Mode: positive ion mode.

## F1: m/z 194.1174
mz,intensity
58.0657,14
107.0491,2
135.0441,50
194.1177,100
Neutral losses: C3H9N to 135.0441. C11H16NO2+; most likely C11H16NO2 as [M]+. No structure assigned. (p = 0.88). Retention time: 0.1 min.
Chance of each structure for C11H16NO2 [M]+: (4-carboxyphenyl)methyl-trimethylazanium, C[N+](C)(C)Cc1ccc(C(=O)O)cc1, p=0.51; (3-carboxyphenyl)methyl-trimethylazanium, C[N+](C)(C)Cc1cccc(C(=O)O)c1, p=0.06; other, p=0.43

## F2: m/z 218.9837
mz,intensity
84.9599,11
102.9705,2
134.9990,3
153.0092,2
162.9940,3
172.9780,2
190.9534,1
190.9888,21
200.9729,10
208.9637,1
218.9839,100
Probably not a sample metabolite as such: calcium adduct ion, CaC8H5NO4+. (p = 0.67). Retention time: 0.2 min.

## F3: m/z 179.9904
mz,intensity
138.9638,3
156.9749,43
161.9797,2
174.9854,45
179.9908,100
Likely inorganic or metal-containing ion. (p = 0.80). Retention time: 0.2 min.

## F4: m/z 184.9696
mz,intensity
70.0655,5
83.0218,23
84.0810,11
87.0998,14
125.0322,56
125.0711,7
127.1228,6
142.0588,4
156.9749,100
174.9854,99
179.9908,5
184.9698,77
Likely inorganic or metal-containing ion. (p = 0.80). Retention time: 0.3 min.

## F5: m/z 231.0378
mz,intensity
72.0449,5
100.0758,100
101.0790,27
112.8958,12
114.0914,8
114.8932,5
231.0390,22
Formula: undetermined. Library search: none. Retention time: 0.3 min.

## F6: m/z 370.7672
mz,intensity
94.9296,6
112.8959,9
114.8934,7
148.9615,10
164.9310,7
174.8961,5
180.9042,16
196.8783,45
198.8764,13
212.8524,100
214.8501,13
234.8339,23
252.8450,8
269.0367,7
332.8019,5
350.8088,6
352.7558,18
Likely inorganic or metal-containing ion. (p = 0.80). Retention time: 0.3 min.

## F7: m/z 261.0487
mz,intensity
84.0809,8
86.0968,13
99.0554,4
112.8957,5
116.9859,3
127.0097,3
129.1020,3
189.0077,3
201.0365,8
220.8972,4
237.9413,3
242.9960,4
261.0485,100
By mass alone: 99.0554 C4H7N2O+. Formula: undetermined. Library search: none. Retention time: 0.3 min.

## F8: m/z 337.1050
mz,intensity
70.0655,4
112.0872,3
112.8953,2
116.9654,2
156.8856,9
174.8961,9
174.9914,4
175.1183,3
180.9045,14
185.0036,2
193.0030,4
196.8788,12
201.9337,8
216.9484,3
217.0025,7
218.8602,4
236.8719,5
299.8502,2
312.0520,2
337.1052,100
By mass alone: 112.0872 C5H10N3+, 70.0655 C4H8N+. Possible markers: 70.0655 (proline immonium). Formula: undetermined. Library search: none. Retention time: 0.3 min.

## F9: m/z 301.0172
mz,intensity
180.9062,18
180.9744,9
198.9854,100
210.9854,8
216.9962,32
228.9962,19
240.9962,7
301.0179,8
Likely inorganic or metal-containing ion. A better scan would help confirm this. (p = 0.63). Retention time: 0.3 min.

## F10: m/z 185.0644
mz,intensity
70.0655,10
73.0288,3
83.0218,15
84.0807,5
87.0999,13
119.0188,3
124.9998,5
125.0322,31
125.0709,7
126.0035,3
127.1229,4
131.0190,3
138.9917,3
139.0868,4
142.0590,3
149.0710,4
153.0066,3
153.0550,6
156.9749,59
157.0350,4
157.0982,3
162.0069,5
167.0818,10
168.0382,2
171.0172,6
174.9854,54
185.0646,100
Formula: undetermined. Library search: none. Retention time: 0.3 min.

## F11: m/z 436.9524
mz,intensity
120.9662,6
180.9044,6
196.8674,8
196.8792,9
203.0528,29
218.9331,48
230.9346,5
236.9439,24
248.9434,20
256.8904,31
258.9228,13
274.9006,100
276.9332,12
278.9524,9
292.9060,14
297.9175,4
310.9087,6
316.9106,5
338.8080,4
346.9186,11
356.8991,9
Likely inorganic or metal-containing ion. (p = 0.80). Retention time: 0.3 min.

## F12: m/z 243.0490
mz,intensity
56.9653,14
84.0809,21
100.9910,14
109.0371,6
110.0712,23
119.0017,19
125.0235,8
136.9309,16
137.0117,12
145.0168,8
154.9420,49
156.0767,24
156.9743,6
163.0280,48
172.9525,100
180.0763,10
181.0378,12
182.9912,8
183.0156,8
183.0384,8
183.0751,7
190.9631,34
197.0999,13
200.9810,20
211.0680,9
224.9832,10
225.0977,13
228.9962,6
By mass alone: 125.0235 C6H5O3+. Formula: undetermined. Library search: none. Retention time: 0.4 min.

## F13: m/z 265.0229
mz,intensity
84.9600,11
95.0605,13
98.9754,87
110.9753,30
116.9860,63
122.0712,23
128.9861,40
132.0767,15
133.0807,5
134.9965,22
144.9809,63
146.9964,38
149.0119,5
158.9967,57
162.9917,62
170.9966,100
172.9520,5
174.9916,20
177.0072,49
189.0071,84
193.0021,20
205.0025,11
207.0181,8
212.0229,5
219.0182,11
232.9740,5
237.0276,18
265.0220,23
Probably not a sample metabolite as such: calcium adduct ion, CaC7H13O8+. (p = 0.97). Retention time: 0.4 min.

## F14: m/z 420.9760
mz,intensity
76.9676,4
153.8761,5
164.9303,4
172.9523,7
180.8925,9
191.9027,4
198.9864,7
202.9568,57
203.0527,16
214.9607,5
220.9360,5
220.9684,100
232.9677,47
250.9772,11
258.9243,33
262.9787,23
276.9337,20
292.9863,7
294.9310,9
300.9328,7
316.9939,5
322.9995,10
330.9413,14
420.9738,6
Likely inorganic or metal-containing ion. (p = 0.80). Retention time: 0.4 min.

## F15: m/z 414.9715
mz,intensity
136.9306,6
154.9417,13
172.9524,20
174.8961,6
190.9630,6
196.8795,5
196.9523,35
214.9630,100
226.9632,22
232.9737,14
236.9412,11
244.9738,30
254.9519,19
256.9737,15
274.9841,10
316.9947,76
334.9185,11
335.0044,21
Likely inorganic or metal-containing ion. (p = 0.80). Retention time: 0.4 min.

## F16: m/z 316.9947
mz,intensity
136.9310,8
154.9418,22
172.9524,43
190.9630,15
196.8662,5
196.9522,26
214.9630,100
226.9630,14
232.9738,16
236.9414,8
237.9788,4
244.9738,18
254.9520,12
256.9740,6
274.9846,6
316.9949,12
Likely inorganic or metal-containing ion. (p = 0.80). Retention time: 0.4 min.

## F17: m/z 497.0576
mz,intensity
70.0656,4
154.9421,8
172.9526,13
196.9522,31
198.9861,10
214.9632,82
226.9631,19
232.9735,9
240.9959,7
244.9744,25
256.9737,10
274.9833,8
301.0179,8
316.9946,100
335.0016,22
Likely inorganic or metal-containing ion. (p = 0.80). Retention time: 0.4 min.

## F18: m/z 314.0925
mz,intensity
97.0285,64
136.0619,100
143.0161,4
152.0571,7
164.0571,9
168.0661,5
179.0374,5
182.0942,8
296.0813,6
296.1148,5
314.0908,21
Assigned ions: 164.0571 C6H6N5O+, 136.0619 C5H6N5+, 97.0285 C5H5O2+. Likely 5'-Deoxy-5'-(methylsulfinyl)adenosine, C[S+]([O-])CC1OC(n2cnc3c(N)ncnc32)C(O)C1O (C11H15N5O4S, [M+H]+). Likely class: 5'-deoxyribonucleosides. (p = 0.70). Retention time: 0.4 min.
Chance of each structure for C11H15N5O4S [M+H]+: 5'-Deoxy-5'-(methylsulfinyl)adenosine, C[S+]([O-])CC1OC(n2cnc3c(N)ncnc32)C(O)C1O, p=0.70; other, p=0.30

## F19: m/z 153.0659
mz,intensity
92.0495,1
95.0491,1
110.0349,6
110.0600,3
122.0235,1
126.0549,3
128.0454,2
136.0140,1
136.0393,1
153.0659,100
Neutral losses: NH3 to 136.0393, HCN to 126.0549, CH5N to 122.0235, HNCO to 110.0600. Fragments: 136.0393 C7H6NO2+, 126.0549 C6H8NO2+, 122.0235 C6H4NO2+, 110.0600 C6H8NO+. Ion formula C7H9N2O2+; adduct and structure open. Likely class: Pyridines and derivatives. (p = 1.00). Retention time: 0.4 min.

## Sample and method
Species: Homo sapiens
MS platform: Q Exactive
Extract: methanol-water (4:1)
Clinical group: Staphylococcus aureus device infection
Treatment: bacteriophage therapy with antibiotics
Material: saliva swab
Method: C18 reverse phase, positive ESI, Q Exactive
Time: day 20
Data set: Bacteriophage
